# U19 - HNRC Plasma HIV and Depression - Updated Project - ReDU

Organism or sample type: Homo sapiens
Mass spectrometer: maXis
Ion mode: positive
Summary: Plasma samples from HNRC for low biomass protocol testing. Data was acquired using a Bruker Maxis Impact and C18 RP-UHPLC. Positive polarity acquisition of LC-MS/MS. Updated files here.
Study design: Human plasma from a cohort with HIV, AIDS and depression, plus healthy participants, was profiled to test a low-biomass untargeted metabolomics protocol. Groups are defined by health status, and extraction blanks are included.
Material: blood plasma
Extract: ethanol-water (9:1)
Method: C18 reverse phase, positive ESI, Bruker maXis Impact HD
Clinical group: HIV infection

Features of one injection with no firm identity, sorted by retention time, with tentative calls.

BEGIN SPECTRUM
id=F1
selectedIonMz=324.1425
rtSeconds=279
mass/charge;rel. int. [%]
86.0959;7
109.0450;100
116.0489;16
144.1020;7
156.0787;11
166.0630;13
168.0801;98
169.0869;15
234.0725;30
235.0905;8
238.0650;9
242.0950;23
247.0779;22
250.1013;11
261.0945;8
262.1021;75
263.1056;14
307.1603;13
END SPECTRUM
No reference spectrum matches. No formula scored well. By mass alone: 144.1020 C7H14NO2+, 116.0489 C8H6N+, 86.0959 C5H12N+.

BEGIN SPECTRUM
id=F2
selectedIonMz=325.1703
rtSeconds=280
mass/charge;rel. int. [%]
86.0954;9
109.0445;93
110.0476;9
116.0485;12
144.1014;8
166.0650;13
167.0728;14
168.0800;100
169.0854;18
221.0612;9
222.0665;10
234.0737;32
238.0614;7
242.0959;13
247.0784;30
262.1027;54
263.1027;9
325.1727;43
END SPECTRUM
[M+H]+ of C20H21FN2O, probably Citalopram, CN(C)CCCC1(c2ccc(F)cc2)OCc2cc(C#N)ccc21. Likely class: Benzene and substituted derivatives. (p = 0.83).
Peak assignments: 86.0954 C5H12N+ (*CCCN(C)C) | 109.0445 C7H6F+ fluorobenzyl | 116.0485 C8H6N+ | 168.0800 C12H10N+ | 247.0784 C17H10FN+• | 262.1027 C18H13FN+ loss of C2H9NO | 325.1727 C20H22FN2O+ precursor
Candidates for C20H21FN2O [M+H]+, with the chance of each: Citalopram, CN(C)CCCC1(c2ccc(F)cc2)OCc2cc(C#N)ccc21: 0.83 | other: 0.17

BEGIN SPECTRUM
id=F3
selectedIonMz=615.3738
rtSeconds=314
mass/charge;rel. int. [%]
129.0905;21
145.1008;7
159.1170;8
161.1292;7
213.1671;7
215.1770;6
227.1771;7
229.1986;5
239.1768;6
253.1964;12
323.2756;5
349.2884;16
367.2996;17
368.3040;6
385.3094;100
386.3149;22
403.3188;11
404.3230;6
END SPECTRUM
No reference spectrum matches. No formula scored well. By mass alone: 159.1170 C12H15+, 145.1008 C11H13+.

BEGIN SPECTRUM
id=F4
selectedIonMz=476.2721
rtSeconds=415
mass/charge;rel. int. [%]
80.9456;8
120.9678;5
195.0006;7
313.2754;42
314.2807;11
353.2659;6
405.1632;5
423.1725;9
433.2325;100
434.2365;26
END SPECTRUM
Likely the lipid LPE 16:0 (C21H44NO7P, [M+Na]+). (p = 0.90).
Peak assignments: 120.9678 C2H2O4P+ | 353.2659 C19H38NaO4+ | 433.2325 C19H39NaO7P+ loss of C2H5N

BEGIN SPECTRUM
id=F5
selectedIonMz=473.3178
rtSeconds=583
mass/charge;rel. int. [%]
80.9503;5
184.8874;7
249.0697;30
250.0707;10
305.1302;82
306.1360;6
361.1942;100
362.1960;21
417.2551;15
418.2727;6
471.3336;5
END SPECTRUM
C29H46O3P+; most likely C29H45O3P as [M+H]+. No structure assigned.
